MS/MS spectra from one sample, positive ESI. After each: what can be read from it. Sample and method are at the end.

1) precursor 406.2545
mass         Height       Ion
86.0964      100          C5H12N+
257.1856     40           C13H25N2O3+
144.1018     10           C7H14NO2+
85.0284      8            C4H5O2+
323.1960     7            C17H27N2O4+
98.0963      7            C6H12N+
164.1069     6            C10H14NO+
114.0549     4
183.1854     3
357.1807     3
144.0654     3
69.0701      3
406.2552     3            C18H36N3O7+ precursor
245.1856     3
Ion formula probably C18H36N3O7+. RT = 2.7 min

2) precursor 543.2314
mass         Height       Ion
497.2266     100          C25H34N2NaO7+
233.0694     40
277.0952     32           C15H14N2NaO2+
207.0538     19
251.0799     19           C13H12N2NaO2+
163.0277     12
189.0433     11
453.2004     11
498.2298     10
303.1107     10           C17H16N2NaO2+
321.1215     8            C17H18N2NaO3+
259.0849     4            C15H12N2NaO+
409.1743     4
365.1479     4            C19H22N2NaO4+
Ion formula probably C26H36N2NaO9+. This ion alone may not settle the call. RT = 2.7 min

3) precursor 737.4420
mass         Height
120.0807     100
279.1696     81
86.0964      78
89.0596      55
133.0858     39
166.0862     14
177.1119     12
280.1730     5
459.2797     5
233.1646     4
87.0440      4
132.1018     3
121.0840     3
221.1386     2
By mass alone: 120.0807 C8H10N+, 89.0596 C4H9O2+, 86.0964 C5H12N+. Often a marker: 120.0807 (phenylalanine immonium), 89.0596 (polyethylene glycol unit), 86.0964 (leucine or isoleucine immonium); isomers are possible. Formula: undetermined. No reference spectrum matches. RT = 2.7 min

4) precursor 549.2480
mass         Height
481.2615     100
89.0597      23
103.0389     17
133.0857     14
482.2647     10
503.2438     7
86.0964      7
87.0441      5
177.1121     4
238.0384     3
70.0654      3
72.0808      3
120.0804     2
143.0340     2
By mass alone: 103.0389 C4H7O3+, 89.0597 C4H9O2+, 86.0964 C5H12N+. Often a marker: 89.0597 (polyethylene glycol unit); isomers are possible. Formula: undetermined. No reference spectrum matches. RT = 2.7 min

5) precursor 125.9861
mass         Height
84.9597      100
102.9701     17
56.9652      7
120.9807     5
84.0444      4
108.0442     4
Likely calcium adduct ion: CaC3H4NO2+. RT = 2.8 min

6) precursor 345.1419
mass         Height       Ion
345.1420     100          C16H22N2NaO5+ precursor
204.0630     40           C9H11NNaO3+
86.0964      11           C5H12N+
207.0500     6            C8H10NNaO4+•
199.1803     4
206.0421     3            C8H9NNaO4+
146.0574     3            C7H9NNaO+
327.1302     2            C16H20N2NaO4+
89.0596      2            C4H9O2+
205.0662     2
187.1437     1
227.1746     1
133.0855     1
203.0551     1
Ion formula probably C16H22N2NaO5+. This ion alone may not settle the call. RT = 2.8 min

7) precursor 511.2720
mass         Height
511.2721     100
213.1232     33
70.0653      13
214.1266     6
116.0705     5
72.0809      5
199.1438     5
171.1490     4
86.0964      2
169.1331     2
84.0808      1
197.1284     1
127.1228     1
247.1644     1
By mass alone: 171.1490 C9H19N2O+, 116.0705 C5H10NO2+, 86.0964 C5H12N+, 72.0809 C4H10N+, 70.0653 C4H8N+. Often a marker: 70.0653 (proline immonium); isomers are possible. Formula: undetermined. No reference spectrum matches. RT = 2.8 min

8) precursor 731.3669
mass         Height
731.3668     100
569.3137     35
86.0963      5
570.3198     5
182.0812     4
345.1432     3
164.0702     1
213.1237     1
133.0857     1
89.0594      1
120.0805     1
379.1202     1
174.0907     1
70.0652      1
Precursor loses C6H10O5 to 569.3137. By mass alone: 86.0963 C5H12N+. Often a marker: 86.0963 (leucine or isoleucine immonium); isomers are possible. Candidate ion formulas, none certain: C45H51N2O7+ (85% of fragment height). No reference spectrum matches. RT = 2.8 min

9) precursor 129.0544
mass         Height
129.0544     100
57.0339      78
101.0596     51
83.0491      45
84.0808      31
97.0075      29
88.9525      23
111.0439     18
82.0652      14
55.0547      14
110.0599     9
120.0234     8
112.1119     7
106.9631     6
Precursor loses H2O to 111.0439, CO to 101.0596, CH2O2 to 83.0491, C2H2O3 to 55.0547. By mass alone: 111.0439 C6H7O2+, 101.0596 C5H9O2+, 83.0491 C5H7O+, 57.0339 C3H5O+, 55.0547 C4H7+. Formula: undetermined. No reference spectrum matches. RT = 2.8 min

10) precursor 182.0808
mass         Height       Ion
164.0705     100          C9H10NO2+
136.0756     92           C8H10NO+
113.9636     23
131.9741     8
165.0740     5
159.9691     4
137.0792     4
141.9584     4
168.0541     3
72.9373      3
139.0512     2
176.9803     2
140.0704     2
182.0803     1            C9H12NO3+ precursor
C9H12NO3+; most likely C9H11NO3 as [M+H]+. No structure assigned. RT = 2.8 min

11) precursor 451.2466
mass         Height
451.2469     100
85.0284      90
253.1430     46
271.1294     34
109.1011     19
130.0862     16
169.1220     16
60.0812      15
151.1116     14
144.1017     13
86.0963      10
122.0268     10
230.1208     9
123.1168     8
By mass alone: 169.1220 C10H17O2+, 151.1116 C10H15O+, 144.1017 C7H14NO2+, 130.0862 C6H12NO2+, 123.1168 C9H15+, 109.1011 C8H13+, 86.0963 C5H12N+, 85.0284 C4H5O2+, 60.0812 C3H10N+. Often a marker: 85.0284 (the acylcarnitine marker); isomers are possible. Candidate ion formulas, none certain: C20H39N2O7S+ (97% of fragment height). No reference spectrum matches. RT = 2.8 min

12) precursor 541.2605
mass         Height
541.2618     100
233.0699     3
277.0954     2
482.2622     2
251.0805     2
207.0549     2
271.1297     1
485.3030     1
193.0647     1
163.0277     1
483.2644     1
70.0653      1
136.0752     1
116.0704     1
By mass alone: 116.0704 C5H10NO2+, 70.0653 C4H8N+. Often a marker: 70.0653 (proline immonium); isomers are possible. Formula: undetermined. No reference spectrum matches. RT = 2.8 min

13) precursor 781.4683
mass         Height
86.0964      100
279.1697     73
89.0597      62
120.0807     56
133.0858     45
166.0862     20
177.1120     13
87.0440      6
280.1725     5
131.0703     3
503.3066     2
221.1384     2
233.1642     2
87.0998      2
By mass alone: 120.0807 C8H10N+, 89.0597 C4H9O2+, 87.0440 C4H7O2+, 86.0964 C5H12N+. Often a marker: 120.0807 (phenylalanine immonium), 89.0597 (polyethylene glycol unit), 86.0964 (leucine or isoleucine immonium); isomers are possible. Formula: undetermined. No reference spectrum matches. RT = 2.8 min

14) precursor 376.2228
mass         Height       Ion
116.0705     100          C5H10NO2+
120.0806     83           C8H10N+
86.0964      51           C5H12N+
233.1646     47           C14H21N2O+
70.0653      16           C4H8N+
144.1017     13           C7H14NO2+
261.1591     12           C15H21N2O2+
252.1101     8
251.1022     4
234.1680     4
121.0840     3
230.1386     3
72.0809      3
117.0743     3
Tentatively Leu-Phe-Pro, CC(C)CC(N)C(=O)NC(Cc1ccccc1)C(=O)N1CCCC1C(=O)O or a related isomer (C20H29N3O4, [M+H]+). RT = 2.9 min.
Candidates for C20H29N3O4 [M+H]+, with the chance of each: Leu-Phe-Pro, CC(C)CC(N)C(=O)NC(Cc1ccccc1)C(=O)N1CCCC1C(=O)O, p=0.25; Ile-Phe-Pro, CCC(C)C(N)C(=O)NC(Cc1ccccc1)C(=O)N1CCCC1C(=O)O, p=0.09; Phe-Leu-Pro, CC(C)CC(NC(=O)C(N)Cc1ccccc1)C(=O)N1CCCC1C(=O)O, p=0.04; Phe-Ile-Pro, CCC(C)C(NC(=O)C(N)Cc1ccccc1)C(=O)N1CCCC1C(=O)O, p=0.04; not listed, p=0.58

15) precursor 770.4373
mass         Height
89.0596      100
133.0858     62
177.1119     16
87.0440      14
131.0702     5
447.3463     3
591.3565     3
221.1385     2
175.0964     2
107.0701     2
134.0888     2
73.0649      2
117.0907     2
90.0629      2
By mass alone: 89.0596 C4H9O2+, 87.0440 C4H7O2+. Often a marker: 89.0596 (polyethylene glycol unit); isomers are possible. Formula: undetermined. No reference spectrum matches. RT = 2.9 min

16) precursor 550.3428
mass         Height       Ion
89.0596      100          C4H9O2+
87.0440      86           C4H7O2+
133.0858     62
131.0701     24           C6H11O3+
177.1119     17           C8H17O4+
175.0963     15           C8H15O4+
59.0495      9            C3H7O+
103.0752     9            C5H11O2+
219.1226     4            C10H19O5+
163.0963     3
221.1383     3
415.2534     3
147.1015     3
113.0595     2
C23H52NO13+; most likely C23H48O13 as [M+NH4]+. No structure assigned. RT = 2.9 min

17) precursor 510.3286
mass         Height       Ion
213.1232     100          C10H17N2O3+
70.0653      37           C4H8N+
116.0705     16           C5H10NO2+
72.0809      14           C4H10N+
199.1438     14           C10H19N2O2+
171.1490     12           C9H19N2O+
214.1266     6
86.0964      4
197.1282     4
169.1333     4
312.1906     3
84.0806      2
298.2107     2
247.1651     1
[M+H]+ of C25H43N5O6; probably CC(C)C(N)C(=O)NC(C(=O)NC(C(=O)N1CCCC1C(=O)N1CCCC1C(=O)O)C(C)C)C(C)C or a near isomer. Likely class: Polypeptides. RT = 2.9 min.
Candidates for C25H43N5O6 [M+H]+, with the chance of each: CC(C)C(N)C(=O)NC(C(=O)NC(C(=O)N1CCCC1C(=O)N1CCCC1C(=O)O)C(C)C)C(C)C, p=0.78; not listed, p=0.22

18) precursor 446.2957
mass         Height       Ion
103.0753     100          C5H11O2+ from *CCOCCOC
89.0597      91           C4H9O2+
59.0495      77           C3H7O+
133.0858     55
147.1014     35           C7H15O3+ from *CCOCCOCCOC
177.1120     15           C8H17O4+
429.2696     8            C19H41O10+
87.0440      6            C4H7O2+
86.0964      5
73.0650      3
117.0908     3
104.0786     2
221.1387     2
323.1836     2
Likely nonaethylene glycol monomethyl ether, COCCOCCOCCOCCOCCOCCOCCOCCOCCO (C19H40O10, [M+NH4]+). Likely class: Organooxygen compounds. RT = 2.9 min.
Candidates for C19H40O10 [M+NH4]+, with the chance of each: nonaethylene glycol monomethyl ether, COCCOCCOCCOCCOCCOCCOCCOCCOCCO, p=0.74; not listed, p=0.26

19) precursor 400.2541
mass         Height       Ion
89.0597      100          C4H9O2+
87.0440      98           C4H7O2+
133.0858     52
70.0654      40
86.0964      34
131.0702     29           C6H11O3+
116.0704     28
72.0810      26
400.2540     23           C17H38NO9+ precursor
175.0964     23           C8H15O4+
84.0807      15
177.1127     13           C8H17O4+
304.1331     13
73.0285      12           C3H5O2+
Ion formula probably C17H38NO9+. RT = 2.9 min

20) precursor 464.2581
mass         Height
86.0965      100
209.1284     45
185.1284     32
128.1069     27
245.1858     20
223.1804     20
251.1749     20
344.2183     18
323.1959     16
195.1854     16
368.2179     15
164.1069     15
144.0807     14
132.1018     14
By mass alone: 164.1069 C10H14NO+, 144.0807 C10H10N+, 132.1018 C6H14NO2+, 128.1069 C7H14NO+, 86.0965 C5H12N+. Often a marker: 86.0965 (leucine or isoleucine immonium); isomers are possible. Formula: undetermined. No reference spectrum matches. RT = 2.9 min

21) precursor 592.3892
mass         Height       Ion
89.0597      100          C4H9O2+
133.0858     66
177.1120     18           C8H17O4+
87.0440      11           C4H7O2+
131.0702     4
547.3322     3
103.0389     3
221.1382     2
134.0890     2
175.0963     2
592.3896     2            C26H58NO13+ precursor
90.0629      2
73.0650      1
447.3456     1
C26H58NO13+; most likely C26H54O13 as [M+NH4]+. No structure assigned. Likely class: Organooxygen compounds. RT = 2.9 min.
Candidates for C26H54O13 [M+NH4]+, with the chance of each: CCOCCOCCOCCOCCOCCOCCOCCOCCOCCOCCOCCOCCO, p=0.43; OCCOCCOCCOCCOCCOCCCCOCCOCCOCCOCCOCCOCCO, p=0.05; not listed, p=0.52

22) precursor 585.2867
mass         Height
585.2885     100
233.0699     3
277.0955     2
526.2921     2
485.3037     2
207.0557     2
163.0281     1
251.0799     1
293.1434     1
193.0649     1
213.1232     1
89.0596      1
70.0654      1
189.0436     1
By mass alone: 89.0596 C4H9O2+, 70.0654 C4H8N+. Often a marker: 89.0596 (polyethylene glycol unit), 70.0654 (proline immonium); isomers are possible. Formula: undetermined. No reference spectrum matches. RT = 2.9 min

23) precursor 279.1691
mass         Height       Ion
86.0964      100          C5H12N+
120.0807     58           C8H10N+
166.0862     11           C9H12NO2+
279.1697     4            C15H23N2O3+ precursor
87.0997      2
121.0841     2
233.1649     2
132.1018     2
204.0438     1
84.0807      1
70.0654      1
Tentatively H-Leu-Phe-OH, CC(C)CC(N)C(=O)NC(Cc1ccccc1)C(=O)O or a related isomer (C15H22N2O3, [M+H]+). Likely class: Carboxylic acids and derivatives. RT = 2.9 min.
Candidates for C15H22N2O3 [M+H]+, with the chance of each: H-Leu-Phe-OH, CC(C)CC(N)C(=O)NC(Cc1ccccc1)C(=O)O, p=0.53; H-Ile-Phe, CCC(C)C(N)C(=O)NC(Cc1ccccc1)C(=O)O, p=0.06; not listed, p=0.41

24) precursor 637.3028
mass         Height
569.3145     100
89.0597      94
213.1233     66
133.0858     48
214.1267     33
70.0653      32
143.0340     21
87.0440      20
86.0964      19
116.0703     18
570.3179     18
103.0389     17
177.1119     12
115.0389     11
By mass alone: 143.0340 C6H7O4+, 116.0703 C5H10NO2+, 115.0389 C5H7O3+, 103.0389 C4H7O3+, 89.0597 C4H9O2+, 87.0440 C4H7O2+, 86.0964 C5H12N+, 70.0653 C4H8N+. Often a marker: 89.0597 (polyethylene glycol unit), 86.0964 (leucine or isoleucine immonium), 70.0653 (proline immonium); isomers are possible. Formula: undetermined. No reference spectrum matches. RT = 3.0 min

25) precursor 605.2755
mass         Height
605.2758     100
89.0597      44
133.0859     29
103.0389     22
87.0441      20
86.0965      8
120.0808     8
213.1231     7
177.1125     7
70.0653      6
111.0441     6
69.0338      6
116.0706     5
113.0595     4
Candidate ion formulas, none certain: C23H45N2O16+ (97% of fragment height). Assuming C23H45N2O16+: peaks explained: 213.1231 C10H17N2O3+, 177.1125 C8H17O4+, 120.0808 C8H10N+, 116.0706 C5H10NO2+, 113.0595 C6H9O2+, 111.0441 C6H7O2+, 103.0389 C4H7O3+, 89.0597 C4H9O2+, 87.0441 C4H7O2+, 86.0965 C5H12N+, 70.0653 C4H8N+, 69.0338 C4H5O+. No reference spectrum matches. RT = 3.0 min

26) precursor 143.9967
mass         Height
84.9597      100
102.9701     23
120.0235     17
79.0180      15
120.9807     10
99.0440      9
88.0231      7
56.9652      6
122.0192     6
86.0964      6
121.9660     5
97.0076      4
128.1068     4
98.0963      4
Likely inorganic or metal-containing ion. RT = 3.0 min

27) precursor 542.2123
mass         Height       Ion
144.0807     100          C10H10N+
381.1290     47           C17H21N2O8+
315.0970     31           C16H15N2O5+
269.0915     29           C15H13N2O3+
210.0912     23           C14H12NO+
172.0603     19           C7H10NO4+
506.1914     19           C27H28N3O7+
138.0548     13           C7H8NO2+
156.0807     12           C11H10N+
82.0288      12           C4H4NO+
85.0396      12           C3H5N2O+
151.0501     12           C7H7N2O2+
363.1268     11           C13H21N3O9+•
136.0755     10           C8H10NO+
Ion formula probably C27H32N3O9+. RT = 3.0 min

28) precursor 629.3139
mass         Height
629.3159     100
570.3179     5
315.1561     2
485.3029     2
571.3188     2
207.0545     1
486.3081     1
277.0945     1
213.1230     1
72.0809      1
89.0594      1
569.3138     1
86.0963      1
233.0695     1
By mass alone: 89.0594 C4H9O2+, 86.0963 C5H12N+, 72.0809 C4H10N+. Formula: undetermined. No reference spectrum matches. RT = 3.0 min

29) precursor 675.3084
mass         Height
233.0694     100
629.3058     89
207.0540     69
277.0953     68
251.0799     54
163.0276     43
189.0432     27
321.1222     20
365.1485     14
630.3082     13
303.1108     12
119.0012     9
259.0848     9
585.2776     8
Formula: undetermined. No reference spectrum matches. RT = 3.0 min

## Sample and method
Species: Homo sapiens
Acquired on: Q Exactive
Study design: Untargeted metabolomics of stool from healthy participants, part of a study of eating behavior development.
Material: stool
Clinical group: healthy
Extract: ethanol-water (9:1)
Method: C18 RP-UHPLC, Q Exactive, positive mode
Data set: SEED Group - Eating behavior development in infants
